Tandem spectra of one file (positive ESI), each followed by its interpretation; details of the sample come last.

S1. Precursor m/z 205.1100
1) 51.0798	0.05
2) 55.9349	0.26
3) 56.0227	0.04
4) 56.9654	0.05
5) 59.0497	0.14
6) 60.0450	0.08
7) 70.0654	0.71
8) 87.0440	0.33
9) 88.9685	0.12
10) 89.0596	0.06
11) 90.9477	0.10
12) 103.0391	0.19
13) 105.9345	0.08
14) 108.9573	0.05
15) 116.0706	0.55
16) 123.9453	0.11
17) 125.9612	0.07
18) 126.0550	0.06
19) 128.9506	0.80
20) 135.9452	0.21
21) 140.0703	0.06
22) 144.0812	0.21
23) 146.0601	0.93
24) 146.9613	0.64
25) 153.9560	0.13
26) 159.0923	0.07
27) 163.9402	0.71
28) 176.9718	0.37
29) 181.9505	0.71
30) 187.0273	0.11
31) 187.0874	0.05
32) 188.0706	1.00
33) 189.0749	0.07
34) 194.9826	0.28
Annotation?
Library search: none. Formula: undetermined. Fragments with one fitting formula: 159.0923 C10H11N2+, 144.0812 C10H10N+, 70.0654 C4H8N+, 60.0450 C2H6NO+, 59.0497 C3H7O+. Possible markers: 70.0654 (proline immonium). Retention 0.8 min.

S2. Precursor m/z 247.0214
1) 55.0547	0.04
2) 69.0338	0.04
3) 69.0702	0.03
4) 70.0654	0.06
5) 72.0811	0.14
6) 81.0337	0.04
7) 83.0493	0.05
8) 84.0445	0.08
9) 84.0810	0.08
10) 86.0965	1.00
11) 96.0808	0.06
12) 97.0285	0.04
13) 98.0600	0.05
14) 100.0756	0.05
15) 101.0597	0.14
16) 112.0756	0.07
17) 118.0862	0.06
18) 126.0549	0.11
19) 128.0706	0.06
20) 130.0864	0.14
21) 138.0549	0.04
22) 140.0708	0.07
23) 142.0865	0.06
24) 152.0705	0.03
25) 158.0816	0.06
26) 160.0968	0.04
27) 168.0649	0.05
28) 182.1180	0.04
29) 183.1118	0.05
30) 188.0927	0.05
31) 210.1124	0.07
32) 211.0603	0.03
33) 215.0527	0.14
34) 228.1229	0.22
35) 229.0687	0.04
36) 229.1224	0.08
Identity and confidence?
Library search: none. Formula: undetermined. Fragments with one fitting formula: 84.0445 C4H6NO+, 70.0654 C4H8N+. Retention 0.3 min.

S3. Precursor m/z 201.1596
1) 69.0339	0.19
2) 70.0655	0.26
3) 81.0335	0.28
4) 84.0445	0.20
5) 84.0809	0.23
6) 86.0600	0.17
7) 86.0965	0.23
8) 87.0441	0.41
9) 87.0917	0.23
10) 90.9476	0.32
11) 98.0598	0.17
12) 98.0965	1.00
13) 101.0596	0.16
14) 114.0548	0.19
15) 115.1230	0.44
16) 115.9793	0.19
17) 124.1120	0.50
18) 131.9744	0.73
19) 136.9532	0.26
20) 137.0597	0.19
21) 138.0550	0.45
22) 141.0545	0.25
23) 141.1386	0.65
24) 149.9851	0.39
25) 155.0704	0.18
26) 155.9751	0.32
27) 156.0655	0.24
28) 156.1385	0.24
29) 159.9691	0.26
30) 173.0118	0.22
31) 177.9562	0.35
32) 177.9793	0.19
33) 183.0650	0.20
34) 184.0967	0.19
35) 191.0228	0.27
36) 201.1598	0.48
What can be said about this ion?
Best ion formula, uncertain: C10H21N2O2+. (p = 0.72). Retention 0.4 min.

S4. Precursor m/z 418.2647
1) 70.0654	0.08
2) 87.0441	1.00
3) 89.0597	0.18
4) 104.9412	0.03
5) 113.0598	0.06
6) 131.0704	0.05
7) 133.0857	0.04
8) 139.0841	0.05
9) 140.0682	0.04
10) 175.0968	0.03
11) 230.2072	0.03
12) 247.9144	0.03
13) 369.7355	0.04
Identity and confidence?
Best ion formula, uncertain: C17H40NO10+. (p = 0.67). Retention 2.5 min.

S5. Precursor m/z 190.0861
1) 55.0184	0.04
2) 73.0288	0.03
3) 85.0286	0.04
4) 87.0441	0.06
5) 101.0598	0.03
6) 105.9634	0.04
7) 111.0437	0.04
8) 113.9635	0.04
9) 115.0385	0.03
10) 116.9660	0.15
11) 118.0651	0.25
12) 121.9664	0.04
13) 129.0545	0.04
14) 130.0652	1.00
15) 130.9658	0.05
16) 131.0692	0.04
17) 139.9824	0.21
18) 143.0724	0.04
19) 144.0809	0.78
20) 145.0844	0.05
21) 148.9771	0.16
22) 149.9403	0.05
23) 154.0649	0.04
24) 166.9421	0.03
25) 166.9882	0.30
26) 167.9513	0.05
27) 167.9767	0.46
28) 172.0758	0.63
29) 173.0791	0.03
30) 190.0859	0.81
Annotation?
Ion C11H12NO2+, likely [M+H]+ of C11H11NO2; structure open. A better scan would help confirm this. (p = 0.82). Retention 0.7 min.
Chance of each structure for C11H11NO2 [M+H]+: 0.19 Indole-3-propionic acid, O=C(O)CCc1c[nH]c2ccccc12 | 0.81 something else

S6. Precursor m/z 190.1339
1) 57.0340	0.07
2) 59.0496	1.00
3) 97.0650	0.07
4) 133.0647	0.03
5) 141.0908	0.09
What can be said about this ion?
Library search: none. Formula: undetermined. Retention 2.0 min.

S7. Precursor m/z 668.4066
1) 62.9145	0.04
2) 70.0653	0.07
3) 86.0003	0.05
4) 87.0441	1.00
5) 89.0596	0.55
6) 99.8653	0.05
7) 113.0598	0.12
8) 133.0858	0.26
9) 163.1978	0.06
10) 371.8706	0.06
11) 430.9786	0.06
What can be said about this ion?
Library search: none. Formula: undetermined. Fragments with one fitting formula: 133.0858 C6H13O3+, 113.0598 C6H9O2+, 89.0596 C4H9O2+, 87.0441 C4H7O2+, 70.0653 C4H8N+. Possible markers: 133.0858 (polyethylene glycol unit), 89.0596 (polyethylene glycol unit). Retention 3.0 min.

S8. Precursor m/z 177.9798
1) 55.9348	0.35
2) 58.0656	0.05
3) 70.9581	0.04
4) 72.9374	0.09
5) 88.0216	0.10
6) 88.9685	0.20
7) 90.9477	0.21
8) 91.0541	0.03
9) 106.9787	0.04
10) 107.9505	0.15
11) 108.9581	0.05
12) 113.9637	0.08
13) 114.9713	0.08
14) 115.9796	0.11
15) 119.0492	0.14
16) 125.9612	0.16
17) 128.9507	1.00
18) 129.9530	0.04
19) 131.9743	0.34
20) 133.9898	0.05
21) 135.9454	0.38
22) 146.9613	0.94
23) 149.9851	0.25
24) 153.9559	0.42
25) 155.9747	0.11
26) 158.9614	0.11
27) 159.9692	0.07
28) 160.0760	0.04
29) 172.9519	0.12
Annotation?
Likely inorganic or metal-containing ion. (p = 0.80). Retention 1.5 min.

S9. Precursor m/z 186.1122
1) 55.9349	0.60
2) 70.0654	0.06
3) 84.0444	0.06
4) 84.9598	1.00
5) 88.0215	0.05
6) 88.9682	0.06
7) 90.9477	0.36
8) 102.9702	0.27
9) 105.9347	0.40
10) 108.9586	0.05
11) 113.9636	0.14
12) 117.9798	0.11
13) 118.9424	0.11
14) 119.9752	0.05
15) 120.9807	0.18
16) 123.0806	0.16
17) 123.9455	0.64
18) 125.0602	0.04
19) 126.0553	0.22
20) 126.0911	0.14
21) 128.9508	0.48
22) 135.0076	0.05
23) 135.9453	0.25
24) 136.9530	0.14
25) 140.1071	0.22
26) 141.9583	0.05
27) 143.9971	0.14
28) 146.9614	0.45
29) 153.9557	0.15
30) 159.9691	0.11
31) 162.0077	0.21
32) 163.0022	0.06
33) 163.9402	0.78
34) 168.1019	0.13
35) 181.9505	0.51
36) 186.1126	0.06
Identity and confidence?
Ion C9H16NO3+, likely [M+H]+ of C9H15NO3; structure open. Much of the strong signal is not assigned to this ion. Retention 2.0 min.

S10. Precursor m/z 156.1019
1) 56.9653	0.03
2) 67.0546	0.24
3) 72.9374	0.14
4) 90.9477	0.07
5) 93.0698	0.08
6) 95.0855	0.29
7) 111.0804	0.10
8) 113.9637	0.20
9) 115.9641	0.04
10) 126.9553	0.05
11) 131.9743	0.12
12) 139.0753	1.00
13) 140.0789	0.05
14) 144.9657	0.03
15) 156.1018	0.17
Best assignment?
Ion formula C8H14NO2+; adduct and structure open. A better scan would help confirm this. (p = 0.96). Retention 1.9 min.

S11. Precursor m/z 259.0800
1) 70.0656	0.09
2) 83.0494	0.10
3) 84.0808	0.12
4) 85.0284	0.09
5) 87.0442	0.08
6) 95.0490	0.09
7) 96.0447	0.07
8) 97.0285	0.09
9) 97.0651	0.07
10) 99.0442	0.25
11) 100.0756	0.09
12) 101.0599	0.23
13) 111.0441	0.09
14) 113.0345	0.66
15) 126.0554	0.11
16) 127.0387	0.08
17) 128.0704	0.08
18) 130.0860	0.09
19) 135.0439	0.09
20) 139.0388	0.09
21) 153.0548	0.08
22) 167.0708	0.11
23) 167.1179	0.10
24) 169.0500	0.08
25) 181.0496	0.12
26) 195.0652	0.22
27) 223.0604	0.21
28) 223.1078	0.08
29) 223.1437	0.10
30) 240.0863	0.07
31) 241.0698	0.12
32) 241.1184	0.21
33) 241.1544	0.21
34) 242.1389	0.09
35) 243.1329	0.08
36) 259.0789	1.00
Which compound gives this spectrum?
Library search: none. Formula: undetermined. Mass differences fit H2O to 241.0698, CH2O2 + H2O to 195.0652, C5H8O4 to 127.0387, C6H10O5 to 97.0285. Fragments with one fitting formula: 126.0554 C6H8NO2+, 113.0345 C4H5N2O2+, 101.0599 C5H9O2+, 99.0442 C5H7O2+, 84.0808 C5H10N+. Possible markers: 84.0808 (lysine or pipecolate immonium). Retention 0.4 min.

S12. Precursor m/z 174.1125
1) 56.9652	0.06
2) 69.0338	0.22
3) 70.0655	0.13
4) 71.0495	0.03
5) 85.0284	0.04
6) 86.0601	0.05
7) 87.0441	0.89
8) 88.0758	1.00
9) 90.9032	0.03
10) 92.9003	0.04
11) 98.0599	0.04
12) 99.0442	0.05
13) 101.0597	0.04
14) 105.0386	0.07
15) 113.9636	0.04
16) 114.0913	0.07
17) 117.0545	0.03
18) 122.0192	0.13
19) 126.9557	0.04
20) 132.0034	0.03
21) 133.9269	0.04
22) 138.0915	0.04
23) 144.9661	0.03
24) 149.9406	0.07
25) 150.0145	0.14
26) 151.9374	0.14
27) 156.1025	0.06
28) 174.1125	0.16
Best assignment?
Ion C8H16NO3+, likely [M+H]+ of C8H15NO3; structure open. (p = 0.73). Retention 0.5 min.

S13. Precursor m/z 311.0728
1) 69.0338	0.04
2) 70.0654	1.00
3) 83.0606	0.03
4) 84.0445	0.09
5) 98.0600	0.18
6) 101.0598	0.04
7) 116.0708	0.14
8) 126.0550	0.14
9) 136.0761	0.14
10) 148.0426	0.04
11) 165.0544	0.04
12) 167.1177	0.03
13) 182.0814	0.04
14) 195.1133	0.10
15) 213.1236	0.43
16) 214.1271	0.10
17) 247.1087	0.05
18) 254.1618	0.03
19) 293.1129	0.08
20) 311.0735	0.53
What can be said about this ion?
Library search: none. Ranked ion formulas (unconfirmed): C10H19N2O5S2+ (84% of fragment height). The first would be C10H18N2O5S2 as [M+H]+. Fragments with one fitting formula: 98.0600 C5H8NO+, 84.0445 C4H6NO+, 70.0654 C4H8N+. Possible markers: 70.0654 (proline immonium). Retention 0.4 min.

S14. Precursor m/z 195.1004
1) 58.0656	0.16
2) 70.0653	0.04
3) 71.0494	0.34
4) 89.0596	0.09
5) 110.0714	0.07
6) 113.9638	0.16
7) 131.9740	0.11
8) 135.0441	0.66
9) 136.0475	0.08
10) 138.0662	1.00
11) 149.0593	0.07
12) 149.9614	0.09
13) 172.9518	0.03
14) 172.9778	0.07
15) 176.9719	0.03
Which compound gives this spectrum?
Best ion formula, uncertain: C11H15O3+. This spectrum alone may not be enough to confirm it. Retention 2.3 min.

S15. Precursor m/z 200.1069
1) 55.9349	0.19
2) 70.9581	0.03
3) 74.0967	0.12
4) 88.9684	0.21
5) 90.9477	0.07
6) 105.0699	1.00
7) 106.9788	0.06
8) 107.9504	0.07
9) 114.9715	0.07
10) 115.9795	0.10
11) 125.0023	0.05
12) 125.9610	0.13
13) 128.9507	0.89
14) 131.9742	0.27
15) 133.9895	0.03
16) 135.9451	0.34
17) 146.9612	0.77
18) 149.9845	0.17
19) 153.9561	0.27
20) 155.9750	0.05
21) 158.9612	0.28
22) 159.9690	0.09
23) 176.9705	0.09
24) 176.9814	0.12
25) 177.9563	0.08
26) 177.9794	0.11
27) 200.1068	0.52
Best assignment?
Best ion formula, uncertain: C13H14NO+. Much of the strong signal is not assigned to this ion. Retention 2.1 min.

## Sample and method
Sample origin: Homo sapiens
Instrument: Q Exactive
Study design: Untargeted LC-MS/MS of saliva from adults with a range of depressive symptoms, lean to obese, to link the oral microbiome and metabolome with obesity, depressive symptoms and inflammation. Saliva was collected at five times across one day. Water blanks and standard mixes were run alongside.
Run details: extract: 80% methanol; time: 10:00 h; material: saliva
Study: SEED - Saliva Dataset
